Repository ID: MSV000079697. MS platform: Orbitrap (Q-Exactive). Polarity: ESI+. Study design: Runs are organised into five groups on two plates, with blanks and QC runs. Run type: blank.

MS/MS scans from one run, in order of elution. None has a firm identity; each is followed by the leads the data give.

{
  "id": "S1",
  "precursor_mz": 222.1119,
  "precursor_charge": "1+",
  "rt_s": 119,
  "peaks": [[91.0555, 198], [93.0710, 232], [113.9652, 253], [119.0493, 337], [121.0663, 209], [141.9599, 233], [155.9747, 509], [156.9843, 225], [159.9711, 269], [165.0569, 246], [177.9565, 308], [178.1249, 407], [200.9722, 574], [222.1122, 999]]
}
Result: Ion formula C12H16NO3+; adduct and structure open. This scan alone may not settle the call. Some main peaks are unassigned, so the spectrum may be mixed.

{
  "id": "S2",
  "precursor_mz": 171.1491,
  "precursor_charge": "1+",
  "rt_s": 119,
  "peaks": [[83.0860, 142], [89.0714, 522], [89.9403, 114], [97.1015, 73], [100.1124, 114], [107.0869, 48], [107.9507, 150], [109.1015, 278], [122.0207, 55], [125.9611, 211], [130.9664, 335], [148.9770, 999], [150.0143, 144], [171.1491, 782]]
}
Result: Ion formula probably C9H19N2O+. Some main peaks are unassigned, so the spectrum may be mixed.

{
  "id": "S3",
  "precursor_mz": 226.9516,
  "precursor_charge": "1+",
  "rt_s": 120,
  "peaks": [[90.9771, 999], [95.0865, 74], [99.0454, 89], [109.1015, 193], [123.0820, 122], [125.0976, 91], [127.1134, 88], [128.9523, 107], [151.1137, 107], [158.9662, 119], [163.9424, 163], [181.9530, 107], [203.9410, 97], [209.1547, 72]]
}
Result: Likely inorganic or metal-containing ion. This scan alone may not settle the call. Confidence 0.78.

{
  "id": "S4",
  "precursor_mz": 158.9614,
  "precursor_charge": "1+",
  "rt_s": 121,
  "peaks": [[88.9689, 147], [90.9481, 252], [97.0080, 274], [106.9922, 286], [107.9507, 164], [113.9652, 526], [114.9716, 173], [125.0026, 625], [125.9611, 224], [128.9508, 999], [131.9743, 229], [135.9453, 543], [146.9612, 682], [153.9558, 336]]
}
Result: Likely inorganic or metal-containing ion. Confidence 0.80.

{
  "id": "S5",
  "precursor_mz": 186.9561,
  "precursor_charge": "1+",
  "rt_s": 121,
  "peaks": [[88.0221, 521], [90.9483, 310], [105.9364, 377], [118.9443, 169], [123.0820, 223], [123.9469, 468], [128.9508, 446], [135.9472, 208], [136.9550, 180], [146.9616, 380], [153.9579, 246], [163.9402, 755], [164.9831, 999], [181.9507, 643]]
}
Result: Likely inorganic or metal-containing ion. Confidence 0.80.

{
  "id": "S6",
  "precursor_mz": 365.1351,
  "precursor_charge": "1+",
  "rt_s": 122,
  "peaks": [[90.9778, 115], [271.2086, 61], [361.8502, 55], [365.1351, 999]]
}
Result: Ion formula probably C20H22NaO5+. Another ion of the same compound would help confirm this.

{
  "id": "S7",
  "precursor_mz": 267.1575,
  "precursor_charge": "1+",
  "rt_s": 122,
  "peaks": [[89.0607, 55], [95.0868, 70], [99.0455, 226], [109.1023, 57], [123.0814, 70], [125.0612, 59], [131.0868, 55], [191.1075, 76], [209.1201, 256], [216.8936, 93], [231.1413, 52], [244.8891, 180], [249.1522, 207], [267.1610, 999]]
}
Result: Ion formula C15H23O4+; adduct and structure open. This scan alone may not settle the call.

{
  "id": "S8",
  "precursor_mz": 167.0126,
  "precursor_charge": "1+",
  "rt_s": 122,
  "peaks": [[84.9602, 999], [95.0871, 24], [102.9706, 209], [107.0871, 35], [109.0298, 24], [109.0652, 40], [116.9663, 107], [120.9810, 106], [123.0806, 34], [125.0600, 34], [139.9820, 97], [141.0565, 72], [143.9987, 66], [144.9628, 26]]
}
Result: Likely inorganic or metal-containing ion. Confidence 0.80.

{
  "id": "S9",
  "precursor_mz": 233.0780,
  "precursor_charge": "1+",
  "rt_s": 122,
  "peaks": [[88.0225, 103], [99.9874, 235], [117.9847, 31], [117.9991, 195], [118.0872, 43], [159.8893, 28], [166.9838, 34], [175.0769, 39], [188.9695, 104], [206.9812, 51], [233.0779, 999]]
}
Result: Ion formula C11H14NaO4+; adduct and structure open. Another ion of the same compound would help confirm this.

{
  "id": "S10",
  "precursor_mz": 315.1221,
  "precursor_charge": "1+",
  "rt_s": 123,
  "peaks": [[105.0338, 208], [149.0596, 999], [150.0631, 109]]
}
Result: Likely Diethylene glycol dibenzoate, O=C(OCCOCCOC(=O)c1ccccc1)c1ccccc1 or a close isomer (C18H18O5, [M+H]+). Confidence 0.89.
Possible structures for C18H18O5 [M+H]+ (probability): Diethylene glycol dibenzoate, O=C(OCCOCCOC(=O)c1ccccc1)c1ccccc1 0.42; not listed 0.58

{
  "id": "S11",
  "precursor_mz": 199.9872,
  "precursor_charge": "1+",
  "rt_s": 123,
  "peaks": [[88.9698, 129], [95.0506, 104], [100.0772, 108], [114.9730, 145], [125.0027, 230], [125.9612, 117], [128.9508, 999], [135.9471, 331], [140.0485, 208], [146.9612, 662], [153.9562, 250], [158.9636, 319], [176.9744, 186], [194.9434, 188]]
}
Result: Likely inorganic or metal-containing ion. Confidence 0.80.

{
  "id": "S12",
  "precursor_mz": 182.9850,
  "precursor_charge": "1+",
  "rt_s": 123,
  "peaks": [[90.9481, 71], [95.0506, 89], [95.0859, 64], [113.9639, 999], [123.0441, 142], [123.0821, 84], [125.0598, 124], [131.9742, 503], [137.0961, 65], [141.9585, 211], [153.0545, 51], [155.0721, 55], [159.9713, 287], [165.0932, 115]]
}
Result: Reads as iron adduct ion (FeC5H7N2O2+). Confidence 0.93.

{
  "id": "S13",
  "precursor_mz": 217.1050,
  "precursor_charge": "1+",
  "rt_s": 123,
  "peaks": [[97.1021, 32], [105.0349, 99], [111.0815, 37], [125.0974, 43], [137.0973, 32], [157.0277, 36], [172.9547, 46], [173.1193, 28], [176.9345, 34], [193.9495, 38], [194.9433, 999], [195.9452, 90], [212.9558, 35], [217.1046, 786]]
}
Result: Likely inorganic or metal-containing ion. Confidence 0.80.

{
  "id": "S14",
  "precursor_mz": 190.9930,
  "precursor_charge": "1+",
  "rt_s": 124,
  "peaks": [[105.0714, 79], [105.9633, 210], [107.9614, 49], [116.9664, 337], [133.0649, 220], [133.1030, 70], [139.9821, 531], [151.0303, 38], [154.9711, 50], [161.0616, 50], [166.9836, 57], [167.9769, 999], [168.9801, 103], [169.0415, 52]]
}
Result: Likely inorganic or metal-containing ion. Confidence 0.80.

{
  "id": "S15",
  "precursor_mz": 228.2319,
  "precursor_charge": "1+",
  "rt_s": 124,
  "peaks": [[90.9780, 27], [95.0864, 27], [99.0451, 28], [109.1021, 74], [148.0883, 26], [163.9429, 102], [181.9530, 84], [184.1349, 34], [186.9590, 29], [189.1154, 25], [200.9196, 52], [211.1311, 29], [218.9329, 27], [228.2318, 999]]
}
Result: Ion formula C14H30NO+; adduct and structure open. This scan alone may not settle the call.
